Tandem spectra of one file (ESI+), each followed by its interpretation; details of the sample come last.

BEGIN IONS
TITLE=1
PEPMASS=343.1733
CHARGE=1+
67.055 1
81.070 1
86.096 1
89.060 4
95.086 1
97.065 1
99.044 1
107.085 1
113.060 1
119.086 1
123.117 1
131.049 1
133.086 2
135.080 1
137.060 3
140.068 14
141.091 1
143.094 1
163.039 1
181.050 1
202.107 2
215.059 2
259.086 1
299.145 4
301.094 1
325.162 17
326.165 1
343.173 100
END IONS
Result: Losses from the precursor: H2O to 325.162. Fragments with one fitting formula: 123.117 C9H15+, 119.086 C9H11+, 107.085 C8H11+, 95.086 C7H11+, 89.060 C4H9O2+, 86.096 C5H12N+, 81.070 C6H9+, 67.055 C5H7+. No formula scored well. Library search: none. Retention 2.4 min.

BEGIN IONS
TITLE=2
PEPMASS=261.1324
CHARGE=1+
57.034 49 C3H5O+
57.070 29 C4H9+
61.029 6 C2H5O2+
74.097 18
79.054 7 C6H7+
81.070 37 C6H9+
90.977 16
95.085 36 C7H11+
105.070 18 C8H9+
109.065 8 C7H9O+
117.055 97 C5H9O3+
118.058 6
123.080 100 C8H11O+
127.075 28 C7H11O2+
141.091 5 C8H13O2+
145.086 9 C7H13O3+
151.075 73 C9H11O2+
152.079 6
153.091 5 C9H13O2+
169.086 21 C9H13O3+ (loss of C3H8O3)
179.106 8 C11H15O2+ (loss of CH6O4)
187.097 17 C9H15O4+ (loss of C3H6O2)
209.117 6
225.111 8 C12H17O4+ (loss of 2 H2O)
234.124 20
237.908 8
243.123 22 C12H19O5+ (loss of H2O)
261.134 36 C12H21O6+ precursor
END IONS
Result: Tentative composition C12H21O6+. A better scan would help confirm this. Retention 1.9 min.

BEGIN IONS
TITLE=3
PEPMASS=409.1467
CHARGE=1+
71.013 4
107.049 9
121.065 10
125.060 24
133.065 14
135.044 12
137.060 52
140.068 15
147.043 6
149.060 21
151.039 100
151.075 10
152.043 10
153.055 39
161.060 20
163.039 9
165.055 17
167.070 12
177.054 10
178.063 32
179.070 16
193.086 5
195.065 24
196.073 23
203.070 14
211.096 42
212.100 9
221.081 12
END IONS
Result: Ranked ion formulas (unconfirmed): C24H25O4S+ (96% of fragment height); C20H25O9+ (96% of fragment height); C18H26NaO9+ (96% of fragment height). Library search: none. Retention 1.9 min.

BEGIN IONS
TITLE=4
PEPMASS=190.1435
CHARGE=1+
67.055 10 C5H7+
69.034 4
88.039 19 C3H6NO2+
93.070 8 C7H9+ (loss of C2H11NO3)
95.086 32 C7H11+ (loss of C2H9NO3)
99.044 4
105.962 4
109.101 11 C8H13+ (loss of CH7NO3)
112.112 49 C7H14N+ (loss of C2H6O3)
116.966 31
119.085 9 C9H11+ (loss of H9NO3)
121.966 4
126.128 7 C8H16N+ (loss of CH2O2 + H2O)
130.025 4
130.123 74 C7H16NO+ (loss of C2H4O2)
131.126 8
137.096 28 C9H13O+ (loss of 2 H2O + NH3)
139.982 51
153.091 4
154.123 4
154.969 8
155.107 10 C9H15O2+ (loss of H2O + NH3)
163.075 4
165.982 4
166.981 8
167.977 100
172.133 36 C9H18NO2+ (loss of H2O)
190.144 21 C9H20NO3+ precursor
END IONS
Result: Likely formula C9H19NO3 ([M+H]+, ion C9H20NO3+). Class: Carboxylic acids and derivatives. Retention 1.6 min.
Possible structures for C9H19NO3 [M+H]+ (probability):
  CCCCCC(O)C(N)CC(=O)O (in silico) (0.13)
  something else (0.87)

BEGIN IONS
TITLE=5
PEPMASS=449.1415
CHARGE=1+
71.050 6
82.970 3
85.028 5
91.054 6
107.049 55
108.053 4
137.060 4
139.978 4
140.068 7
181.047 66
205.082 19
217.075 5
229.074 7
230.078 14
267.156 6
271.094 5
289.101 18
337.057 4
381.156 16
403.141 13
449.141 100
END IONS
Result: Tentative composition C22H25O10+. A better scan would help confirm this. Retention 2.3 min.

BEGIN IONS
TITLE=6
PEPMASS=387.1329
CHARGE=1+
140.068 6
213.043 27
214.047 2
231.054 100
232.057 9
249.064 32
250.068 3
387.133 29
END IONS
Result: Ranked ion formulas (unconfirmed): C15H23N4O6S+ (100% of fragment height). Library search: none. Retention 2.3 min.

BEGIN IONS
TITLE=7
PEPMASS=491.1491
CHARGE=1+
105.920 4
110.908 3
112.903 4
131.049 4 C9H7O+
140.068 34
145.173 4
203.031 9 C9H8NaO4+
205.046 18 C9H10NaO4+
209.078 5 C9H14NaO4+
231.059 6
234.050 7 C10H11NaO5+•
299.213 4
442.728 4
461.141 21 C21H26NaO10+ (loss of CH2O)
491.152 100 C22H28NaO11+ precursor
END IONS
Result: Likely formula C22H28O11 ([M+Na]+, ion C22H28NaO11+). A better scan would help confirm this. Retention 2.1 min.
Possible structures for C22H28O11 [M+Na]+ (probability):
  COc1cc(C(=O)C(CO)Oc2c(OC)cc(C(O)C(O)CO)cc2OC)cc(OC)c1O (in silico) (0.12)
  something else (0.88)

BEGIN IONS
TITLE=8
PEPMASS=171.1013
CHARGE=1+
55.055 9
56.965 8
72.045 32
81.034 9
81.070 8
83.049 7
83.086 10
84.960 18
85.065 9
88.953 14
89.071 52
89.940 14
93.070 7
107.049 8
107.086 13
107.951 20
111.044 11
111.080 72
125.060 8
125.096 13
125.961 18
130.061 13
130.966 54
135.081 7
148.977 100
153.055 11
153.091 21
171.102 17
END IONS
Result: Likely formula C9H14O3 ([M+H]+, ion C9H15O3+). Much of the strong signal is not assigned to this ion. Retention 0.7 min.

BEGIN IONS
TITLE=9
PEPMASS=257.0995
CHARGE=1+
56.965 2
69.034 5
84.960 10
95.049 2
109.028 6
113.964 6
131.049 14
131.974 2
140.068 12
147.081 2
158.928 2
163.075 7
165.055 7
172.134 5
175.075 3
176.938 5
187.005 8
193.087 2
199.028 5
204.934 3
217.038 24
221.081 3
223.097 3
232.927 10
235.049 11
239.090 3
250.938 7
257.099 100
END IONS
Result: Losses from the precursor: H2O to 239.090. No formula scored well. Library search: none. Retention 1.8 min.

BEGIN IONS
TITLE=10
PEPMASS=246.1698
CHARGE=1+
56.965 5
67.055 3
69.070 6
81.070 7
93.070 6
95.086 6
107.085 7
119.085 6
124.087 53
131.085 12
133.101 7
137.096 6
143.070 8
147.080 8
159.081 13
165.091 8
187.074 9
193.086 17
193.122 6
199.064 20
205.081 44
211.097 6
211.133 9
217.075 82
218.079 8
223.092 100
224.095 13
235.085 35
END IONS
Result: Tentative composition C12H24NO4+. Much of the strong signal is not assigned to this ion. Retention 2.3 min.

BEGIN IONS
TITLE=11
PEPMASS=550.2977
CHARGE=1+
103.055 3
105.070 19 C8H9+
131.049 10 C9H7O+
133.065 35 C9H9O+
143.060 2
161.060 100 C10H9O2+
163.075 5 C10H11O2+
191.070 65 C11H11O3+
193.086 33 C11H13O3+
205.047 2
231.054 5
234.086 2
265.105 6 C12H18NaO5+
309.130 26 C14H22NaO6+
404.241 6 C21H35NNaO5+
550.299 75 C27H45NNaO9+ precursor
END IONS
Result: Likely formula C27H45NO9 ([M+Na]+, ion C27H45NNaO9+). This ion alone may not settle the call. Retention 2.3 min.

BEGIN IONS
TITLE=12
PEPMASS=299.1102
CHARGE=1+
83.049 6 C5H7O+
89.060 34 C4H9O2+
97.055 6
133.086 9 C6H13O3+
151.039 9 C8H7O3+
161.085 7
206.242 6
225.075 27
237.284 7
253.106 8 C11H18NaO5+ (loss of CH2O2)
257.068 10
282.167 8
283.174 12
299.109 100 C12H20NaO7+ precursor
END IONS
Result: Tentative composition C12H20NaO7+. The call may need more than this one scan. Retention 1.9 min.
Possible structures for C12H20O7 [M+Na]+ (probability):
  Triethyl citrate, CCOC(=O)CC(O)(CC(=O)OCC)C(=O)OCC (0.44)
  something else (0.56)

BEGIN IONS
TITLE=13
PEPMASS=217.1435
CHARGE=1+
55.018 5 C3H3O+
55.055 62 C4H7+
56.058 3
57.034 28 C3H5O+
67.055 15 C5H7+
69.034 7 C4H5O+
69.070 15 C5H9+
79.054 34 C6H7+
81.070 18 C6H9+
83.049 7 C5H7O+
83.086 38 C6H11+
93.070 3
95.086 13 C7H11+
96.089 3
97.101 100 C7H13+
98.105 8
107.086 38 C8H11+
108.089 4
119.085 13 C9H11+ (loss of C2H10O4)
125.096 62 C8H13O+ (loss of C3H8O3)
126.099 6
137.096 31 C9H13O+ (loss of C2H8O3)
143.107 8 C8H15O2+ (loss of C3H6O2)
155.107 11 C9H15O2+ (loss of C2H6O2)
165.091 16 C10H13O2+ (loss of CH8O2)
183.102 10 C10H15O3+ (loss of CH6O)
201.112 25 C10H17O4+ (loss of CH4)
217.144 98 C11H21O4+ precursor
END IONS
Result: Tentatively the lipid MG 8:0;O (C11H22O5, [M+H-H2O]+). Retention 2.3 min.

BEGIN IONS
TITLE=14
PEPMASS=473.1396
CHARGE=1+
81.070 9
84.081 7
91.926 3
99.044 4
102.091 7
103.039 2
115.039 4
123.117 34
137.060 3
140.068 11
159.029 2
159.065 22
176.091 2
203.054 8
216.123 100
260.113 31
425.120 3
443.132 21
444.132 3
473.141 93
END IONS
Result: Losses from the precursor: CH2O to 443.132. Fragments with one fitting formula: 123.117 C9H15+, 84.081 C5H10N+, 81.070 C6H9+. Ranked ion formulas (unconfirmed): C19H25N2O12+ (89% of fragment height). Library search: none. Retention 2.3 min.

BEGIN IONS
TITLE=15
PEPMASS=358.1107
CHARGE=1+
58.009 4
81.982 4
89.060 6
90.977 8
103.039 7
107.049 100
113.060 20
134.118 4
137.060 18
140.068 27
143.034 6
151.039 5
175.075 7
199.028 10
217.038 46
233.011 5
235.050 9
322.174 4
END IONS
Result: Fragments with one fitting formula: 103.039 C4H7O3+, 89.060 C4H9O2+. No formula scored well. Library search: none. Retention 1.7 min.

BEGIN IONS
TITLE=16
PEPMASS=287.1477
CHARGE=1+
57.034 3
59.050 2
84.044 21
107.049 29 C7H7O+
135.080 15 C9H11O+
139.112 2
163.075 51
164.079 5
167.070 100 C9H11O3+
168.074 10
180.078 2
185.117 3
193.086 4
195.102 38 C11H15O3+ (loss of C3H8O3)
196.105 5
211.097 6 C11H15O4+ (loss of C3H8O2)
213.112 35 C11H17O4+ (loss of C3H6O2)
214.116 6
END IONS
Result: Likely formula C14H22O6 ([M+H]+, ion C14H23O6+). Retention 2.3 min.
Possible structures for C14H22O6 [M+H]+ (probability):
  COc1cc(CCCO)cc(OC)c1OC(CO)CO (0.13)
  something else (0.87)

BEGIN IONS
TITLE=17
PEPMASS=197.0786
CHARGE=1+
55.018 11 C3H3O+
55.055 14 C4H7+
67.055 21 C5H7+
79.054 13 C6H7+
81.070 16 C6H9+
83.086 21 C6H11+
91.054 52 C7H7+
93.070 27 C7H9+
95.085 17 C7H11+
105.070 50 C8H9+ (loss of H5NaO4)
107.086 14
109.065 19 C7H9O+ (loss of CH5NaO3)
117.070 22
119.086 13
123.080 17 C8H11O+ (loss of H3NaO3)
133.065 54
133.101 55
137.060 42 C8H9O2+ (loss of H5NaO2)
137.096 13
151.039 13
151.076 23
152.108 15
161.096 26
165.054 11
175.027 18
179.070 23
179.106 33
197.078 100 C8H14NaO4+ precursor
END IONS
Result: Tentative composition C8H14NaO4+. The call may need more than this one scan. Retention 2.3 min.

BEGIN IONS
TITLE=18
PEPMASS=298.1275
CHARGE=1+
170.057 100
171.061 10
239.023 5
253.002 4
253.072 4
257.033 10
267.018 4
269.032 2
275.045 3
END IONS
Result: Ranked ion formulas (unconfirmed): C14H20NO6+ (38% of fragment height). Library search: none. Retention 0.9 min.

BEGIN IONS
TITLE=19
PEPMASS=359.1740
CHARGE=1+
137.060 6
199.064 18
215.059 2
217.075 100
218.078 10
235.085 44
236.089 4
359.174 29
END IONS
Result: Reads as metal adduct ion. Retention 2.3 min.

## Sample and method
Organism: Mus musculus
Acquired on: Q Exactive
Preparation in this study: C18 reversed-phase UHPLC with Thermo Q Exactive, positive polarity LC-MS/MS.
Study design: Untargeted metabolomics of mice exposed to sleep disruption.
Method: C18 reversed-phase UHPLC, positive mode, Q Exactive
Treatment: sleep disruption (group not specified)
Strain: C57BL/6N
Project: ONR MouseStudy
MassIVE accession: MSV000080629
